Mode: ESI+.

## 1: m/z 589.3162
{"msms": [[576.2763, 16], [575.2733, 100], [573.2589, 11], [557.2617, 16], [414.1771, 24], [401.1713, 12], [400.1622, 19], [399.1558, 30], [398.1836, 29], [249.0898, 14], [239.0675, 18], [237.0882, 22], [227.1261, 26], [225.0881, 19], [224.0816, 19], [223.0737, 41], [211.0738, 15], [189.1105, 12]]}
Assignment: Composition C29H49O12+; not identified further. This scan alone may not settle the call. Much of the strong signal is not assigned to this ion. Retention 5.7 min.

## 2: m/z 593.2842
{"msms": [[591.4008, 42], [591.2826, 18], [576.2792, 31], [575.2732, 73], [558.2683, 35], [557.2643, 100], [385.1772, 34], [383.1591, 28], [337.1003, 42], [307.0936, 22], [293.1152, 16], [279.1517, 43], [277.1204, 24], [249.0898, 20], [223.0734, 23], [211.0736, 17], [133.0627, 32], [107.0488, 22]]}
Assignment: Precursor loses H2O to 575.2732, 2 H2O to 557.2643. Formula candidates: C33H41N2O8+, score 0.15; C26H46N2O11P+, score 0.13. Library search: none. Retention 5.6 min.

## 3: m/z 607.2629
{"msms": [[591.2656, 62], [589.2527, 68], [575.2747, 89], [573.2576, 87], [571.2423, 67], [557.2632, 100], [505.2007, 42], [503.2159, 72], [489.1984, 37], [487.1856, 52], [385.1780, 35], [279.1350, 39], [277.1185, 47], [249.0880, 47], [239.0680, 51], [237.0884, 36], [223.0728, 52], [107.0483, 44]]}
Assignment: Precursor loses H2O to 589.2527, 2 H2O to 571.2423. Formula candidates: C27H43O15+, score 0.71. Top candidate: [M+H]+ of C27H42O15. Assuming C27H43O15+: fragment formulas: 589.2527 C27H41O14+, 571.2423 C27H39O13+, 505.2007 C26H33O10+, 503.2159 C23H35O12+, 489.1984 C22H33O12+, 487.1856 C22H31O12+, 279.1350 C19H19O2+, 277.1185 C19H17O2+, 249.0880 C17H13O2+, 239.0680 C15H11O3+, 237.0884 C16H13O2+, 223.0728 C15H11O2+, 107.0483 C7H7O+. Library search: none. Retention 5.5 min.

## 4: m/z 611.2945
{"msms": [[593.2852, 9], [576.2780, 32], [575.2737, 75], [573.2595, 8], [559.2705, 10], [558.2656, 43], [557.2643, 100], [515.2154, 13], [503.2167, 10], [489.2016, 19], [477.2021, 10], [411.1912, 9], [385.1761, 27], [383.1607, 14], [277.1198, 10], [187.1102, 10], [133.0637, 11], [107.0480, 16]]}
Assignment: Precursor loses 2 H2O to 575.2737, 3 H2O to 557.2643. Formula candidates: C33H43N2O9+, score 0.10. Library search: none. Retention 5.5 min.

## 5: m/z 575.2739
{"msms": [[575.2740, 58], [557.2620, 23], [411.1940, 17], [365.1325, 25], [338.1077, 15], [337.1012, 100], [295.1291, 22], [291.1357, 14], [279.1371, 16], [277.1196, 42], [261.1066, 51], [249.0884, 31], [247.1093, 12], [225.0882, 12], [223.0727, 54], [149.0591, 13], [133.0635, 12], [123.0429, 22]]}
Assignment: Precursor loses H2O to 557.2620. Formula candidates: C33H39N2O7+, score 0.16. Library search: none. Retention 5.6 min.

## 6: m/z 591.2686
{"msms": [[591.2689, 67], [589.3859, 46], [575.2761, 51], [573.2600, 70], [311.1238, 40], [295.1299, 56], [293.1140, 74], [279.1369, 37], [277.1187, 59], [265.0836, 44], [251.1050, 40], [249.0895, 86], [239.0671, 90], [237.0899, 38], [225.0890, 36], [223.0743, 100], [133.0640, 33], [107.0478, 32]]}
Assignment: Precursor loses H2O to 573.2600. Formula candidates: C33H39N2O8+, score 0.12; C28H39N4O10+, score 0.11. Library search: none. Retention 5.8 min.

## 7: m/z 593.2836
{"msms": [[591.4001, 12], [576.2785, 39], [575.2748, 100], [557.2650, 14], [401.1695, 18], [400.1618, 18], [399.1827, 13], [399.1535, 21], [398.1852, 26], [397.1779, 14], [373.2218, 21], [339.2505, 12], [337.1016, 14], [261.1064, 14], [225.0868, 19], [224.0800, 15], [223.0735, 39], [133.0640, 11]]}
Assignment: Precursor loses H2O to 575.2748, 2 H2O to 557.2650. Formula candidates: C26H46N2O11P+, score 0.18; C28H41N4O10+, score 0.17; C33H41N2O8+, score 0.15. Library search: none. Retention 6.2 min.

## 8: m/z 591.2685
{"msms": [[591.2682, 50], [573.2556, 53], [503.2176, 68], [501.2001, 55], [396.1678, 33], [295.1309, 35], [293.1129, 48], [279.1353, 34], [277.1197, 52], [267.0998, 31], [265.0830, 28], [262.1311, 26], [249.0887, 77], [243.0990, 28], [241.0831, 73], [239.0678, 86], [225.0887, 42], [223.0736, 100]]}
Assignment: Precursor loses H2O to 573.2556. Formula candidates: C33H39N2O8+, score 0.12. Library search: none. Retention 5.8 min.

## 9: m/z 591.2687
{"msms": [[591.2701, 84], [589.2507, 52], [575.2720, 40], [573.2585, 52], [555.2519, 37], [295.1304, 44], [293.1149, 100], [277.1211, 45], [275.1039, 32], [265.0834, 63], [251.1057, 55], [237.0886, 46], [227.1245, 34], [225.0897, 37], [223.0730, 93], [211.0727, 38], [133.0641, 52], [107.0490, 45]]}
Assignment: Precursor loses H2O to 573.2585. Formula candidates: C33H39N2O8+, score 0.15. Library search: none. Retention 5.7 min.

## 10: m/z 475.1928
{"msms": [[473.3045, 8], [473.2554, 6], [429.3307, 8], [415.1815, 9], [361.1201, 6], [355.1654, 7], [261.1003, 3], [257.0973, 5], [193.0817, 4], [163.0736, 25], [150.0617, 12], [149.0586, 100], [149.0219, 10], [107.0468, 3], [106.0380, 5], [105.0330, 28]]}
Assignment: Likely formula C25H30O9 ([M+H]+, ion C25H31O9+). This ion alone may not settle the call. Confidence 0.78. Retention 5.7 min.
Peaks:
257.0973 = C19H13O+
163.0736 = C10H11O2+
149.0586 = C9H9O2+
149.0219 = C8H5O3+
105.0330 = C7H5O+

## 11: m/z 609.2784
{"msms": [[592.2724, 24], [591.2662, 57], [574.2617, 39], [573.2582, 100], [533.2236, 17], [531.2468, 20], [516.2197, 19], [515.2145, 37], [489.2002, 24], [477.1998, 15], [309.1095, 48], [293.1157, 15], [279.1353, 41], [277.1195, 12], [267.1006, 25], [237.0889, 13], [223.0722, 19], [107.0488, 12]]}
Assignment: Precursor loses H2O to 591.2662, 2 H2O to 573.2582. Formula candidates: C28H41N4O11+, score 0.11; C33H41N2O9+, score 0.10. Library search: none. Retention 6.2 min.

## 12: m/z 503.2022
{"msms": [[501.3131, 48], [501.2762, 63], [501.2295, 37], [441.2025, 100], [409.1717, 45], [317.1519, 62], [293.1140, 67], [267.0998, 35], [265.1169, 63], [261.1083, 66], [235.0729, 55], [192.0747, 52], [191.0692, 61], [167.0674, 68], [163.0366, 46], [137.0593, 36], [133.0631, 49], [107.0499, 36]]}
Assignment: Composition C30H31O7+; not identified further. This scan alone may not settle the call. Retention 5.5 min.

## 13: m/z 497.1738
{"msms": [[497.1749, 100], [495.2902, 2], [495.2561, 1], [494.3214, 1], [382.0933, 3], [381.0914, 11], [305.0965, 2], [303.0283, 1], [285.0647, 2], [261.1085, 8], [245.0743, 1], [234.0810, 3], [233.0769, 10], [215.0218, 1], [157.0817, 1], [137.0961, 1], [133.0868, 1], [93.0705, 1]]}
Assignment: Likely formula C25H30O9 ([M+Na]+, ion C25H30NaO9+). Class: Benzene and substituted derivatives. Confidence 0.88. Retention 5.6 min.
Peaks:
497.1749 = C25H30NaO9+ (precursor)
381.0914 = C19H18NaO7+
305.0965 = C14H18NaO6+
261.1085 = C13H18NaO4+
233.0769 = C11H14NaO4+
157.0817 = C6H14NaO3+
137.0961 = C9H13O+
133.0868 = C6H13O3+
93.0705 = C7H9+

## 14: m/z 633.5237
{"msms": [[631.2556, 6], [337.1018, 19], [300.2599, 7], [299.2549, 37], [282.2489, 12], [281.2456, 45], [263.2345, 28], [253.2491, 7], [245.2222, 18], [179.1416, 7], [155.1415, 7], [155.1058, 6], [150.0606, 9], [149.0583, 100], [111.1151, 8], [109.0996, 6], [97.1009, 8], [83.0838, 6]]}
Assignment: Tentative composition C36H73O8+. This scan alone may not settle the call. Confidence 0.82. Retention 6.1 min.
Peaks:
299.2549 = C18H35O3+
281.2456 = C18H33O2+
263.2345 = C18H31O+
253.2491 = C17H33O+
179.1416 = C12H19O+
155.1415 = C10H19O+
155.1058 = C9H15O2+
149.0583 = C9H9O2+
111.1151 = C8H15+
109.0996 = C8H13+
97.1009 = C7H13+
83.0838 = C6H11+

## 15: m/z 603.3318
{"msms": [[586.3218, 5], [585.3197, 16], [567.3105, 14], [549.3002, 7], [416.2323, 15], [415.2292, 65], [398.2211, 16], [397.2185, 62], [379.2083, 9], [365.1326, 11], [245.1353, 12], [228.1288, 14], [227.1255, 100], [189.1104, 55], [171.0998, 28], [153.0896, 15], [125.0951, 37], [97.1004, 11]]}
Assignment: Tentative composition C30H51O12+. This ion alone may not settle the call. Confidence 0.89. Retention 5.8 min.
Peaks:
585.3197 = C30H49O11+ loss of H2O
567.3105 = C30H47O10+ loss of 2 H2O
549.3002 = C30H45O9+ loss of 3 H2O
415.2292 = C21H35O8+
397.2185 = C21H33O7+
379.2083 = C21H31O6+
245.1353 = C12H21O5+
227.1255 = C12H19O4+
189.1104 = C9H17O4+
171.0998 = C9H15O3+
153.0896 = C9H13O2+
125.0951 = C8H13O+
97.1004 = C7H13+

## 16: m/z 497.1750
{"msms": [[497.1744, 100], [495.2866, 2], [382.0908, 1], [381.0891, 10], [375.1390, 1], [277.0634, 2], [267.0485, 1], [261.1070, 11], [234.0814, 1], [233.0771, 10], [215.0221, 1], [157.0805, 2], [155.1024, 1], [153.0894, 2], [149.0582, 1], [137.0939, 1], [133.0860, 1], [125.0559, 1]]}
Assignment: Likely formula C25H30O9 ([M+Na]+, ion C25H30NaO9+). This scan alone may not settle the call. Confidence 0.86. Retention 5.6 min.
Peaks:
497.1744 = C25H30NaO9+ (precursor)
261.1070 = C13H18NaO4+
233.0771 = C11H14NaO4+
155.1024 = C7H16NaO2+
137.0939 = C7H14NaO+
133.0860 = C6H13O3+
125.0559 = C5H10NaO2+

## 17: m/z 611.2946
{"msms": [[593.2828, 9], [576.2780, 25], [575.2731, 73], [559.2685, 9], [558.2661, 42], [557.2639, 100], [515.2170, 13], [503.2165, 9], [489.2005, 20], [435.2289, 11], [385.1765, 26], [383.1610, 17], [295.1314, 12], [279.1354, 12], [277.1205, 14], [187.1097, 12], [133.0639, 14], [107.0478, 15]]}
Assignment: Precursor loses 2 H2O to 575.2731, 3 H2O to 557.2639. Formula candidates: C33H43N2O9+, score 0.10. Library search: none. Retention 5.6 min.

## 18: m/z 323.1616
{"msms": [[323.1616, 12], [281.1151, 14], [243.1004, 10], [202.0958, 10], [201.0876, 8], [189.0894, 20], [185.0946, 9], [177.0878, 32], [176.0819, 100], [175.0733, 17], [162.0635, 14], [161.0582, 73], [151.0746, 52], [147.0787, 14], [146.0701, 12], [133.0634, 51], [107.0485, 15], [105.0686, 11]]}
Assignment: Tentative composition C21H23O3+. This scan alone may not settle the call. Confidence 0.85. Retention 5.9 min.
Peaks:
323.1616 = C21H23O3+ (precursor)
281.1151 = C18H17O3+ loss of C3H6
243.1004 = C15H15O3+ loss of C6H8
189.0894 = C12H13O2+
185.0946 = C13H13O+
175.0733 = C11H11O2+
161.0582 = C10H9O2+
151.0746 = C9H11O2+
147.0787 = C10H11O+
133.0634 = C9H9O+
107.0485 = C7H7O+
105.0686 = C8H9+

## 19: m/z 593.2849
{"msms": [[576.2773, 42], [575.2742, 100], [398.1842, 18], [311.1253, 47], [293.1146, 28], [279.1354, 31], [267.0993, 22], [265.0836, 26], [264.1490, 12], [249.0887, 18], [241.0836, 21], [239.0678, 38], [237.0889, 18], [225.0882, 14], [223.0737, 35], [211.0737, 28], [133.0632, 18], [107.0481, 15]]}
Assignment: Tentative composition C38H41O6+. This scan alone may not settle the call. Confidence 0.61. Retention 5.9 min.
Peaks:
575.2742 = C38H39O5+ loss of H2O
311.1253 = C19H19O4+
293.1146 = C19H17O3+
279.1354 = C19H19O2+
267.0993 = C17H15O3+
265.0836 = C17H13O3+
249.0887 = C17H13O2+
241.0836 = C15H13O3+
239.0678 = C15H11O3+
237.0889 = C16H13O2+
225.0882 = C15H13O2+
223.0737 = C15H11O2+
211.0737 = C14H11O2+
133.0632 = C9H9O+
107.0481 = C7H7O+

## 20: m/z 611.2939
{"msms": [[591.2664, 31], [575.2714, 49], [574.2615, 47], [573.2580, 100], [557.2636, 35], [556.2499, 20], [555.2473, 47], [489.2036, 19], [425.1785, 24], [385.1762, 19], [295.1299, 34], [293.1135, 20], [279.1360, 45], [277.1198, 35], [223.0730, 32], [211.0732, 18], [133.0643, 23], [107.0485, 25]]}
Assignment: Precursor loses 2 H2O to 575.2714, 3 H2O to 557.2636. Formula candidates: C33H43N2O9+, score 0.08. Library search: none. Retention 5.7 min.

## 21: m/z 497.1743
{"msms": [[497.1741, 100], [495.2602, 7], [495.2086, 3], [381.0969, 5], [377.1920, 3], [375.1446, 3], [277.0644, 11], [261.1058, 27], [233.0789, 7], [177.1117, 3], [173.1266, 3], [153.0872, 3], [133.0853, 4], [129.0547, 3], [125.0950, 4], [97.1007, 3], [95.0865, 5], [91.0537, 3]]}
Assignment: Tentative composition C25H30NaO9+. This scan alone may not settle the call. Retention 5.6 min.

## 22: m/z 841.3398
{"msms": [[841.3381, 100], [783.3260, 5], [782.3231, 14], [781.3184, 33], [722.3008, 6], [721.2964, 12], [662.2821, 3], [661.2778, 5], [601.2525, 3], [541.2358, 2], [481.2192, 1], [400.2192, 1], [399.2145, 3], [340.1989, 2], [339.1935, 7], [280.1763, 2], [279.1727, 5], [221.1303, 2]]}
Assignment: Precursor loses C2H4O2 to 781.3184, C6H12O6 to 661.2778. Formula: undetermined. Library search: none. Retention 5.7 min.

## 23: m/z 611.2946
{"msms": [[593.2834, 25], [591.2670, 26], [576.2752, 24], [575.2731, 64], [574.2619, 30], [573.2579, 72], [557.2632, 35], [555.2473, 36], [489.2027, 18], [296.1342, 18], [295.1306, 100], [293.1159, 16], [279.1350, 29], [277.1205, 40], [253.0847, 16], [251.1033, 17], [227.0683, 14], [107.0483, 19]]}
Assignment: Precursor loses H2O to 593.2834, 2 H2O to 575.2731, 3 H2O to 557.2632. Formula candidates: C33H43N2O9+, score 0.12. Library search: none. Retention 5.8 min.

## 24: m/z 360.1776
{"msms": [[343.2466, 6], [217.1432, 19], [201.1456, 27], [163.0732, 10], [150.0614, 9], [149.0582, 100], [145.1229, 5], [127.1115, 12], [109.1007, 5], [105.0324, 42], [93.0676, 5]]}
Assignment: Composition C20H26NO5+; not identified further. This scan alone may not settle the call. Confidence 0.91. Retention 6.0 min.
Peaks:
217.1432 = C11H21O4+
163.0732 = C10H11O2+
149.0582 = C9H9O2+
145.1229 = C8H17O2+
127.1115 = C8H15O+
109.1007 = C8H13+
105.0324 = C7H5O+

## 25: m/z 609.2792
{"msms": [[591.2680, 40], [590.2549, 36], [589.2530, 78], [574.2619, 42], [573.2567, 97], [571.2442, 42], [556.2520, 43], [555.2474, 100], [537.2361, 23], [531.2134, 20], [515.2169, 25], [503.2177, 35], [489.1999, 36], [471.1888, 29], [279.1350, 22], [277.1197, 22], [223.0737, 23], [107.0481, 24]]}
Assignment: Precursor loses H2O to 591.2680, 2 H2O to 573.2567, 3 H2O to 555.2474. Formula candidates: C33H41N2O9+, score 0.14. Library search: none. Retention 5.8 min.

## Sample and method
Organism: Homo sapiens
Instrument: maXis
Study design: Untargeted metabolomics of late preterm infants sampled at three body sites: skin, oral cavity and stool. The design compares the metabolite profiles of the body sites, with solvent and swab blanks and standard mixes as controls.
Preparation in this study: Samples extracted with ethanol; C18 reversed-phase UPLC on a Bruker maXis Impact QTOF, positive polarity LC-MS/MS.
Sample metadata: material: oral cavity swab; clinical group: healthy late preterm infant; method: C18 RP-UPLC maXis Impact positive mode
